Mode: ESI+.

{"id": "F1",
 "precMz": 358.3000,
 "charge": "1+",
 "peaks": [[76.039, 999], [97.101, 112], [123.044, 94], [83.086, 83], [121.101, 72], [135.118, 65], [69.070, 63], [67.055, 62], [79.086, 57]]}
By mass alone: 123.044 C7H7O2+, 121.101 C9H13+, 97.101 C7H13+, 83.086 C6H11+, 76.039 C2H6NO2+, 69.070 C5H9+, 67.055 C5H7+. RT 7.3 min.

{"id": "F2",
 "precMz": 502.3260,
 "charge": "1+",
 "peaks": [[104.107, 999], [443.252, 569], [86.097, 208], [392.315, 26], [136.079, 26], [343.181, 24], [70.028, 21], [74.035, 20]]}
C24H50NNaO6P+; most likely C24H50NO6P as [M+Na]+. No structure assigned. Likely class: Glycerophospholipids. (p = 0.99). RT 6.5 min.
Assigned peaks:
- 86.097 C5H12N+
- 104.107 C5H14NO+
- 443.252 C21H41NaO6P+

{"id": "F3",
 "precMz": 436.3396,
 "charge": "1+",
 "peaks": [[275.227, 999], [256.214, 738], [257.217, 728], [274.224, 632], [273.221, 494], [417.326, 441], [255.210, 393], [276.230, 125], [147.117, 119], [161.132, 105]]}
By mass alone: 161.132 C12H17+, 147.117 C11H15+. RT 6.9 min.

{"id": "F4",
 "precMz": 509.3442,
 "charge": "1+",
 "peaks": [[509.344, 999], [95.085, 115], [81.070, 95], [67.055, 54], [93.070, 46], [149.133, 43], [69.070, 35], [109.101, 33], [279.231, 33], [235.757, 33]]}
By mass alone: 149.133 C11H17+, 109.101 C8H13+, 95.085 C7H11+, 93.070 C7H9+, 81.070 C6H9+, 69.070 C5H9+, 67.055 C5H7+. Formula candidates: C29H49O7+ 0.24. RT 6.5 min.

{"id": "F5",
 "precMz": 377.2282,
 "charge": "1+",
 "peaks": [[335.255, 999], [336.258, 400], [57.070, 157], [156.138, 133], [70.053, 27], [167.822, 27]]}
Ion formula probably C20H34NaO5+. Another ion of the same compound would help confirm this. Some main peaks are unassigned, so the spectrum may be mixed. RT 8.2 min.

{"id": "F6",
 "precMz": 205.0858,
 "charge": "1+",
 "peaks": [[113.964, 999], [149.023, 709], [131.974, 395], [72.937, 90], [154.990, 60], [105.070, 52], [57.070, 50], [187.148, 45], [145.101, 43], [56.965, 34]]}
Ion formula C12H13O3+; adduct and structure open. Some main peaks are unassigned, so the spectrum may be mixed. RT 6.8 min.

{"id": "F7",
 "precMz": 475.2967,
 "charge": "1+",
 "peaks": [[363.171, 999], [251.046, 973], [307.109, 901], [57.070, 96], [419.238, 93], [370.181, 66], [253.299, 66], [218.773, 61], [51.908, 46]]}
Tentatively bis(2,4-ditert-butylphenyl) hydrogen phosphate, CC(C)(C)c1ccc(OP(=O)(O)Oc2ccc(C(C)(C)C)cc2C(C)(C)C)c(C(C)(C)C)c1 (C28H43O4P, [M+H]+). Likely class: Organic phosphoric acids and derivatives. (p = 0.58). RT 7.7 min.
Assigned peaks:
- 57.070 C4H9+
- 251.046 C12H12O4P+
- 307.109 C16H20O4P+
- 363.171 C20H28O4P+
Candidates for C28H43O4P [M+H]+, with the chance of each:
- bis(2,4-ditert-butylphenyl) hydrogen phosphate, CC(C)(C)c1ccc(OP(=O)(O)Oc2ccc(C(C)(C)C)cc2C(C)(C)C)c(C(C)(C)C)c1 58%
- other 42%

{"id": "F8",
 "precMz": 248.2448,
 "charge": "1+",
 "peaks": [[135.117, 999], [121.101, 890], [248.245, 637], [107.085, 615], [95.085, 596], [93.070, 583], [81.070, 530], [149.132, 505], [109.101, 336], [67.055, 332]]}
Ion formula C18H31+; adduct and structure open. The selected precursor is its M+1 isotope peak. (p = 0.95). RT 8.0 min.

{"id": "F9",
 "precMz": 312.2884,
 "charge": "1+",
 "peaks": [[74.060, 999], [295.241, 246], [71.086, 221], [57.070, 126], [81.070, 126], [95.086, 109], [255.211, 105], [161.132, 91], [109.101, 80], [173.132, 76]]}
Ion formula probably C19H38NO2+. (p = 0.81). RT 8.1 min.
Assigned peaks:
- 57.070 C4H9+
- 71.086 C5H11+
- 74.060 C3H8NO+
- 81.070 C6H9+
- 95.086 C7H11+
- 109.101 C8H13+
- 161.132 C12H17+

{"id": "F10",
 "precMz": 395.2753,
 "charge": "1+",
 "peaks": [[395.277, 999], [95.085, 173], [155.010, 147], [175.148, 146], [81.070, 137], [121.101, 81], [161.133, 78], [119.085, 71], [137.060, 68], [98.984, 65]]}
By mass alone: 161.133 C12H17+, 121.101 C9H13+, 119.085 C9H11+, 95.085 C7H11+, 81.070 C6H9+. RT 6.6 min.

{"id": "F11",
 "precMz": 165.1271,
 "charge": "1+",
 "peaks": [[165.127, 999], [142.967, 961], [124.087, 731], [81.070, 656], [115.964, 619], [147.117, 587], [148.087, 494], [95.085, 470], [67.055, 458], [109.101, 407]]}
Ion formula C11H17O+; adduct and structure open. A better scan would help confirm this. RT 7.9 min.

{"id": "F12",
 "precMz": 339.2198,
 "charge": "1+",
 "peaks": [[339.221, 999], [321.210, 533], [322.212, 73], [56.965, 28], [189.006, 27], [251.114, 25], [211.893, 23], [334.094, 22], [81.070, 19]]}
Neutral losses: H2O to 321.210. Formula candidates: C16H35O5S+ 0.08. RT 7.0 min.

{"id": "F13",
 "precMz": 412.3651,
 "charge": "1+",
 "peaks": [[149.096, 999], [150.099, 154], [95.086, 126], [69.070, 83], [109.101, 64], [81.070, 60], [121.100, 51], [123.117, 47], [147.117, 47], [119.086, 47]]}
Ion formula probably C29H47O+. The selected precursor is its M+1 isotope peak. (p = 0.80). RT 6.7 min.

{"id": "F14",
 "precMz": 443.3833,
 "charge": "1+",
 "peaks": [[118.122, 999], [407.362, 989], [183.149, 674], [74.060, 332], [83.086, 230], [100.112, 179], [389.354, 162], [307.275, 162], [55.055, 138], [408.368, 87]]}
Neutral losses: 2 H2O to 407.362. Formula candidates: C25H51N2O4+ 0.71. If right, neutral C25H50N2O4, [M+H]+. If C25H51N2O4+: peaks explained: 407.362 C25H47N2O2+, 389.354 C25H45N2O+, 183.149 C10H19N2O+, 118.122 C6H16NO+, 100.112 C6H14N+, 83.086 C6H11+, 74.060 C3H8NO+, 55.055 C4H7+. RT 7.3 min.

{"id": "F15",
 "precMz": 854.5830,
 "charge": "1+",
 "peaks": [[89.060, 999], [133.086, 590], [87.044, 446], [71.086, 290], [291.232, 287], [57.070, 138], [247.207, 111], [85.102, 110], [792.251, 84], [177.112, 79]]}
Tentatively CCCCCCCCCc1ccc(OCCOCCOCCOCCOCCOCCOCCOCCOCCOCCOCCOCCOCCOCCO)cc1 or a related isomer (C43H80O15, [M+NH4]+). (p = 0.52). RT 6.8 min.
Assigned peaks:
- 57.070 C4H9+
- 71.086 C5H11+
- 85.102 C6H13+
- 87.044 C4H7O2+
- 89.060 C4H9O2+
- 133.086 C6H13O3+
- 177.112 C8H17O4+
- 291.232 C19H31O2+
Candidates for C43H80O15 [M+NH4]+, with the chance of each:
- CCCCCCCCCc1ccc(OCCOCCOCCOCCOCCOCCOCCOCCOCCOCCOCCOCCOCCOCCO)cc1 33%
- CCC(C)CCC(CC)c1ccc(OCCOCCOCCOCCOCCOCCOCCOCCOCCOCCOCCOCCOCCOCCO)cc1 6%
- CCCCCCC(C)(C)c1ccc(OCCOCCOCCOCCOCCOCCOCCOCCOCCOCCOCCOCCOCCOCCO)cc1 4%
- other 57%

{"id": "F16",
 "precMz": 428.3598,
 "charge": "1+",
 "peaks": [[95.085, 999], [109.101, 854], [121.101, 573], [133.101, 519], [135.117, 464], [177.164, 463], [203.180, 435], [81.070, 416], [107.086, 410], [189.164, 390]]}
Ion formula C29H47O2+; adduct and structure open. The selected precursor is its M+1 isotope peak. (p = 0.97). RT 7.0 min.

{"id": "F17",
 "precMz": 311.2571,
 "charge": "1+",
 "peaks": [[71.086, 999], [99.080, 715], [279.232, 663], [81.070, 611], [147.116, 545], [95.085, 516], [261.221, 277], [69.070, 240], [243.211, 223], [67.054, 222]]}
Tentatively the lipid FA 18:2;O methyl ester (C19H34O3, [M+H]+). (p = 0.65). RT 7.8 min.
Assigned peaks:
- 67.054 C5H7+
- 69.070 C5H9+
- 71.086 C5H11+
- 81.070 C6H9+
- 95.085 C7H11+
- 99.080 C6H11O+
- 147.116 C11H15+
- 243.211 C18H27+
- 261.221 C18H29O+
- 279.232 C18H31O2+

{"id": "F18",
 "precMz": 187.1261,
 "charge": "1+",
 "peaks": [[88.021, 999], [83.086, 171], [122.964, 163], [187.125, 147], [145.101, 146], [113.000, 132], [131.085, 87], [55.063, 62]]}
Ion formula probably C9H19N2S+. The call may need more than this one scan. (p = 0.68). RT 7.7 min.
Assigned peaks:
- 83.086 C6H11+
- 88.021 C3H6NS+
- 187.125 C9H19N2S+ precursor

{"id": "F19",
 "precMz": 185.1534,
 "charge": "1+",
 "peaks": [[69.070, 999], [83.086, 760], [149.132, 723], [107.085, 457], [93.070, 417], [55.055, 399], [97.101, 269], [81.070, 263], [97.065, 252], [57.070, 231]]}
[M+H]+ of C11H20O2; probably delta-Undecalactone, CCCCCCC1CCCC(=O)O1 or a near isomer. (p = 0.79). RT 7.0 min.
Assigned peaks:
- 55.055 C4H7+
- 57.070 C4H9+
- 69.070 C5H9+
- 81.070 C6H9+
- 83.086 C6H11+
- 93.070 C7H9+
- 97.065 C6H9O+
- 97.101 C7H13+
- 107.085 C8H11+
- 149.132 C11H17+
Candidates, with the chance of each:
- delta-Undecalactone, CCCCCCC1CCCC(=O)O1 as [M+H]+ 31%
- 11-hydroxyundecanoic acid, O=C(O)CCCCCCCCCCO as [M+H-H2O]+ 6%
- CCCCCCC1(C)CCC(=O)O1 as [M+H]+ 4%
- other 59%

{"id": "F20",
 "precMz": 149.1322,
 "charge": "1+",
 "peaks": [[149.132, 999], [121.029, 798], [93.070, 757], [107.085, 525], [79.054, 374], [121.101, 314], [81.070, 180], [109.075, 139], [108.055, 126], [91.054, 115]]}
Ion formula C11H17+; adduct and structure open. (p = 1.00). RT 7.5 min.
Assigned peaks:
- 79.054 C6H7+
- 81.070 C6H9+
- 91.054 C7H7+
- 93.070 C7H9+
- 107.085 C8H11+
- 121.101 C9H13+
- 149.132 C11H17+ precursor

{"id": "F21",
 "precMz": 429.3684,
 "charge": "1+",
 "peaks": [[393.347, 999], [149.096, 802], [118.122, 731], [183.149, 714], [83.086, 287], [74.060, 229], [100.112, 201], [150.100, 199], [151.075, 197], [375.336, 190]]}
Neutral losses: 2 H2O to 393.347, 3 H2O to 375.336. Formula candidates: C24H49N2O4+ 0.69. If right, neutral C24H48N2O4, [M+H]+. If C24H49N2O4+: main product ions: 393.347 C24H45N2O2+, 375.336 C24H43N2O+, 183.149 C10H19N2O+, 151.075 C9H11O2+, 149.096 C10H13O+, 118.122 C6H16NO+, 100.112 C6H14N+, 83.086 C6H11+, 74.060 C3H8NO+. RT 7.0 min.

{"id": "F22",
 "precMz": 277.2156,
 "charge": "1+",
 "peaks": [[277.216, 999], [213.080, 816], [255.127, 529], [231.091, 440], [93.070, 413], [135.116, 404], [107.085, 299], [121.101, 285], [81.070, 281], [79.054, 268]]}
Ion formula C18H29O2+; adduct and structure open. (p = 1.00). RT 7.0 min.
Assigned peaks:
- 79.054 C6H7+
- 81.070 C6H9+
- 93.070 C7H9+
- 107.085 C8H11+
- 121.101 C9H13+
- 135.116 C10H15+
- 277.216 C18H29O2+ precursor

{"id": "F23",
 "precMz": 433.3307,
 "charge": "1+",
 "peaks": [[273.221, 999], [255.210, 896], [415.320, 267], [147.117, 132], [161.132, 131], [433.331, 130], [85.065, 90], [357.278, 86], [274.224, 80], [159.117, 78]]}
Tentatively Barbourgenin, CC1C2C(CC3C4CCC5CC(O)CCC5(C)C4CCC32C)OC12CCC(CO)CO2 or a related isomer (C27H44O4, [M+H]+). (p = 0.50). RT 6.9 min.
Assigned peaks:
- 85.065 C5H9O+
- 147.117 C11H15+
- 159.117 C12H15+
- 161.132 C12H17+
- 255.210 C19H27+
- 273.221 C19H29O+
- 357.278 C24H37O2+
- 415.320 C27H43O3+
- 433.331 C27H45O4+ precursor

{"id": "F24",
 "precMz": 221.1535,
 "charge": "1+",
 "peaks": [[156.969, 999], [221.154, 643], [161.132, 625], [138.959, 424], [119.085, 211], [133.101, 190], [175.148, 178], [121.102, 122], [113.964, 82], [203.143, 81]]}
C14H21O2+; most likely C14H20O2 as [M+H]+. No structure assigned. RT 7.1 min.

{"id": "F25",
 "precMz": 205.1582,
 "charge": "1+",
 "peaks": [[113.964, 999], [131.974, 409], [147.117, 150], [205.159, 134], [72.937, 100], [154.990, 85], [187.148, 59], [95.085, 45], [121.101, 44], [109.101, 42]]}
Ion formula C14H21O+; adduct and structure open. Some main peaks are unassigned, so the spectrum may be mixed. RT 8.1 min.

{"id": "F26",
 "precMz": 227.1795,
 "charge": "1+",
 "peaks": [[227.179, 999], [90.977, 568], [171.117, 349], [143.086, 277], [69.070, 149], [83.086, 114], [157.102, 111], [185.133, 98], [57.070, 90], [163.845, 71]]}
Ion formula C17H23+; adduct and structure open. (p = 1.00). RT 8.4 min.
Assigned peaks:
- 57.070 C4H9+
- 69.070 C5H9+
- 83.086 C6H11+
- 143.086 C11H11+
- 157.102 C12H13+
- 171.117 C13H15+
- 185.133 C14H17+
- 227.179 C17H23+ precursor

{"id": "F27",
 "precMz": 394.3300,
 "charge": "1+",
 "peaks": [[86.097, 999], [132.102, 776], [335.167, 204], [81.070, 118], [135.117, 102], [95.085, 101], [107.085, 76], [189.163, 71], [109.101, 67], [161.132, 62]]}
Likely the lipid FA 18:2 amide of leucine (C24H43NO3, [M+H]+). (p = 0.76). RT 7.9 min.
Assigned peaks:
- 81.070 C6H9+
- 86.097 C5H12N+
- 95.085 C7H11+
- 107.085 C8H11+
- 109.101 C8H13+
- 132.102 C6H14NO2+
- 135.117 C10H15+
- 161.132 C12H17+
- 189.163 C14H21+

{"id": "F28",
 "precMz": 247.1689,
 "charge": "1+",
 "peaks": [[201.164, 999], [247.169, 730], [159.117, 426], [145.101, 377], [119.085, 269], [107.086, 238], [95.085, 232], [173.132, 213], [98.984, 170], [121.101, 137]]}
C16H23O2+; most likely C16H22O2 as [M+H]+. No structure assigned. (p = 0.76). RT 6.4 min.
Assigned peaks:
- 95.085 C7H11+
- 107.086 C8H11+
- 119.085 C9H11+
- 121.101 C9H13+
- 145.101 C11H13+
- 159.117 C12H15+
- 173.132 C13H17+
- 201.164 C15H21+
- 247.169 C16H23O2+ precursor

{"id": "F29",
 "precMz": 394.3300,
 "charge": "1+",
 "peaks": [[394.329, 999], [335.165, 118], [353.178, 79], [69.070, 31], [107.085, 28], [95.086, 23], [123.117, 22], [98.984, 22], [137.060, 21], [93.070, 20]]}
By mass alone: 123.117 C9H15+, 107.085 C8H11+, 95.086 C7H11+, 93.070 C7H9+, 69.070 C5H9+. RT 6.6 min.

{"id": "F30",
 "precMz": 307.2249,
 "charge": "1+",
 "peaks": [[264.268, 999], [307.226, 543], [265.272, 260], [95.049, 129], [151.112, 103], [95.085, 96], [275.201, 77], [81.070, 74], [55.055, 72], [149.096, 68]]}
Ion formula probably C19H31O3+. A better scan would help confirm this. Some main peaks are unassigned, so the spectrum may be mixed. RT 6.8 min.

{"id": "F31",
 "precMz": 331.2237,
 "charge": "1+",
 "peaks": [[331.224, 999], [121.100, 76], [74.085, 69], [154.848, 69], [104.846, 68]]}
Ion formula probably C19H32NaO3+. Another ion of the same compound would help confirm this. RT 6.9 min.

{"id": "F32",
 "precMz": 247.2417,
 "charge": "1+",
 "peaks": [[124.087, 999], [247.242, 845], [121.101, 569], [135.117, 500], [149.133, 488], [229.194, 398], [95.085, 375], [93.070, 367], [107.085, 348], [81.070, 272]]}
Ion formula C18H31+; adduct and structure open. (p = 1.00). RT 8.0 min.
Assigned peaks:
- 81.070 C6H9+
- 93.070 C7H9+
- 95.085 C7H11+
- 107.085 C8H11+
- 121.101 C9H13+
- 135.117 C10H15+
- 149.133 C11H17+
- 247.242 C18H31+ precursor

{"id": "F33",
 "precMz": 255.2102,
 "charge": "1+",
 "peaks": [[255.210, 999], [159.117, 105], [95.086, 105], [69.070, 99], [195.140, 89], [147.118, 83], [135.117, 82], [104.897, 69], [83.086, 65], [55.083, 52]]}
Ion formula probably C19H27+. (p = 0.71). RT 8.5 min.
Assigned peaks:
- 69.070 C5H9+
- 83.086 C6H11+
- 95.086 C7H11+
- 135.117 C10H15+
- 147.118 C11H15+
- 159.117 C12H15+
- 255.210 C19H27+ precursor

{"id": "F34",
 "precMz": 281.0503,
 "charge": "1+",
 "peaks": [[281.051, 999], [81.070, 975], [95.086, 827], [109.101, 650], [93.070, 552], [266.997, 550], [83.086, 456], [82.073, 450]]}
Reads as siloxane background ion. A better scan would help confirm this. (p = 0.93). RT 7.6 min.

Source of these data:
Organism: Mus musculus
Mass spectrometer: Q Exactive
Preparation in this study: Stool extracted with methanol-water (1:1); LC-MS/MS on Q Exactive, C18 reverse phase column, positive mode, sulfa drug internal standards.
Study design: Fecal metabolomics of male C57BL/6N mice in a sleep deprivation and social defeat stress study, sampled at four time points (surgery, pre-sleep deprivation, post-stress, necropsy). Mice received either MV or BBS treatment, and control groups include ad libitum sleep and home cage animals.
Material: stool
Method: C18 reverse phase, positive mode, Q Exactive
Time: surgery
Strain: C57BL/6N
Latitude and longitude as deposited: 42.06 N, 87.67 W
Extract: methanol-water (1:1)
Sleep: ad libitum
Treatment: MV
Project: ONR Primary - Stool
